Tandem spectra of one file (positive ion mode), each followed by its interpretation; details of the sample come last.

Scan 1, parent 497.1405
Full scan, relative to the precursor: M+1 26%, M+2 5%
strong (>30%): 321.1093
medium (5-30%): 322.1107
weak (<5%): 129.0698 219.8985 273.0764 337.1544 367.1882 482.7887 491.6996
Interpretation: Ion formula probably C24H26NaO10+. A better scan would help confirm this. Estimated probability 0.74. Eluted at 309 s. Energy setting: 15.
Peak assignments: 129.0698 = C10H9+; 321.1093 = C18H18NaO4+

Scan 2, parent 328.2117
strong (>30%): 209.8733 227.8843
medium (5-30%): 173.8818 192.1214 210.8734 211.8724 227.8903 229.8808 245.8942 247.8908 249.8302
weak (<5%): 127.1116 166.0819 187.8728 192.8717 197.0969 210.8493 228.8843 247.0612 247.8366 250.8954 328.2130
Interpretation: Ion formula probably C17H30NO5+. Another ion of the same compound would help confirm this. Some main peaks are unassigned, so the spectrum may be mixed. Eluted at 325 s. Energy setting: 15.

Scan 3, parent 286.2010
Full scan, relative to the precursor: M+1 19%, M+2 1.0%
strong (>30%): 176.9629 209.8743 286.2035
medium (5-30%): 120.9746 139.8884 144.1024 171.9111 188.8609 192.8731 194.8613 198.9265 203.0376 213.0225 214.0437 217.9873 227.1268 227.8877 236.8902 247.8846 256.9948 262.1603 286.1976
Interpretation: Ion formula probably C15H28NO4+. A better scan would help confirm this. Some main peaks are unassigned, so the spectrum may be mixed. Eluted at 319 s. Energy setting: 15.

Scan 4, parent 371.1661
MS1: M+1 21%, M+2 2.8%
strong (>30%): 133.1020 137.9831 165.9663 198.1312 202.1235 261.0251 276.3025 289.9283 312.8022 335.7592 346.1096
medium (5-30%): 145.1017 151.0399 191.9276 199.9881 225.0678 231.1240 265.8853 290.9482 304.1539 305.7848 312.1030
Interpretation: Small ions: 145.1017 C11H13+, 133.1020 C10H13+. No confident formula. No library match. Eluted at 290 s. Energy setting: 15.

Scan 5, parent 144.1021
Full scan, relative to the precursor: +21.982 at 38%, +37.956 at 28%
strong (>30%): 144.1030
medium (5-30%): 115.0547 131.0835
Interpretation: Ion formula probably C7H14NO2+. A better scan would help confirm this. Eluted at 329 s. Energy setting: 15.

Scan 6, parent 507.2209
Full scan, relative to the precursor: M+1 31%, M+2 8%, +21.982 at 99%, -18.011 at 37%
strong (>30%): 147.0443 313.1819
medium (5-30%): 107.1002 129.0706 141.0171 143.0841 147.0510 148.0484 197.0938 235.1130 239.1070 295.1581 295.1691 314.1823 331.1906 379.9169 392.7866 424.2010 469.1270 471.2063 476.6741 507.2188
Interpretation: Ion formula probably C26H35O10+. Another ion of the same compound would help confirm this. Estimated probability 0.74. Eluted at 317 s. Energy setting: 15.
Peak assignments: 129.0706 = C10H9+; 141.0171 = C6H5O4+; 147.0443 = C9H7O2+; 235.1130 = C17H15O+; 239.1070 = C16H15O2+; 295.1691 = C20H23O2+; 313.1819 = C20H25O3+; 331.1906 = C20H27O4+; 507.2188 = precursor

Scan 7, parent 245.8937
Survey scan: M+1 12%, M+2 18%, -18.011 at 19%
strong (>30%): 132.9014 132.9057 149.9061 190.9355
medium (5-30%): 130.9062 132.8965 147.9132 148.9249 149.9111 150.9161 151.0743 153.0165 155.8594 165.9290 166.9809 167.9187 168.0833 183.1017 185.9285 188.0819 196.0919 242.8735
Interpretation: Reads as inorganic or metal-containing ion. A better scan would help confirm this. Estimated probability 0.78. Eluted at 293 s. Energy setting: 15.

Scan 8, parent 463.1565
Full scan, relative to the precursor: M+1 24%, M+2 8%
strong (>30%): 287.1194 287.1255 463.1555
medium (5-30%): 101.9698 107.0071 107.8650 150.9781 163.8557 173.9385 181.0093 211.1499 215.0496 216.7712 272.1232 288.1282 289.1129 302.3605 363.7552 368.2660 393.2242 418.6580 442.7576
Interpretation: Ion formula probably C21H28NaO10+. A better scan would help confirm this. Estimated probability 0.80. Eluted at 311 s. Energy setting: 15.
Peak assignments: 181.0093 = C6H6NaO5+; 211.1499 = C16H19+; 287.1255 = C15H20NaO4+; 289.1129 = C9H21O10+; 463.1555 = precursor

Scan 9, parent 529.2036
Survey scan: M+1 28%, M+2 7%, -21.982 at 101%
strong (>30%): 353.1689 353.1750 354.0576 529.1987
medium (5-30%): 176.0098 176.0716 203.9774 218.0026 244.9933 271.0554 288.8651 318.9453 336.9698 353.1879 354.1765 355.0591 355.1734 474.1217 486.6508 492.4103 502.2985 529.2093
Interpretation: Ion formula probably C26H34NaO10+. Eluted at 317 s. Energy setting: 15.

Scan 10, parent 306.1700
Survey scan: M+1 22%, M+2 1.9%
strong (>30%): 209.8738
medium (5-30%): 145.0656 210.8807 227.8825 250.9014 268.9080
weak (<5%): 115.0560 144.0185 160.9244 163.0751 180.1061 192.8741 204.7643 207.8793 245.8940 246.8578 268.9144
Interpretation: Ion formula probably C17H24NO4+. A better scan would help confirm this. Some main peaks are unassigned, so the spectrum may be mixed. Eluted at 322 s. Energy setting: 15.

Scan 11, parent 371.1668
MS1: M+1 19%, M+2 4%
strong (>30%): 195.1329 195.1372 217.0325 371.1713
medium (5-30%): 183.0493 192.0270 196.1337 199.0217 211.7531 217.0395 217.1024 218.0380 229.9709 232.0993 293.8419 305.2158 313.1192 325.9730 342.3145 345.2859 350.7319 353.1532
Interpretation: Ion formula probably C16H28NaO8+. A better scan would help confirm this. Eluted at 327 s. Energy setting: 15.

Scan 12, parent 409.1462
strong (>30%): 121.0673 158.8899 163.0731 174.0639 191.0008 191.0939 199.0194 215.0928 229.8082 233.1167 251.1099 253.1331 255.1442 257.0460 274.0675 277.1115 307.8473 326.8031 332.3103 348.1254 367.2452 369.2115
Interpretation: Ion formula probably C18H26NaO9+. This spectrum alone may not be enough to confirm it. Some main peaks are unassigned, so the spectrum may be mixed. The spectrum may be mixed. Eluted at 326 s. Energy setting: 15.

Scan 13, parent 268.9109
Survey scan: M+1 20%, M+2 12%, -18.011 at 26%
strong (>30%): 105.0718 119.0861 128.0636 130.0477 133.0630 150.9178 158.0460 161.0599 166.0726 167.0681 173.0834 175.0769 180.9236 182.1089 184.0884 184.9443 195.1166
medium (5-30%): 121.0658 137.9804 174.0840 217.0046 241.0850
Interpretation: No confident formula. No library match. Eluted at 300 s. Energy setting: 15.

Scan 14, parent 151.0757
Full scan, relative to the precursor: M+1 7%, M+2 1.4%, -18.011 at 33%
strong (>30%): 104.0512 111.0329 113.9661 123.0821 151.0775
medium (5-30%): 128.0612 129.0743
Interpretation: The ion is C9H11O2+. A better scan would help confirm this. Eluted at 312 s. Energy setting: 15.

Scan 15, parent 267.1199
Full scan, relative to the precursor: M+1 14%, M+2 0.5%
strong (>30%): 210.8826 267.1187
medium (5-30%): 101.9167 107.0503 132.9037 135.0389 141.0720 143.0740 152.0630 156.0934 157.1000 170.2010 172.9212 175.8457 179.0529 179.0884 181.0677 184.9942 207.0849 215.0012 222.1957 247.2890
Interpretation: No confident formula. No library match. Eluted at 294 s. Energy setting: 15.

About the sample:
Acquired on: Waters SYNAPT G2-S
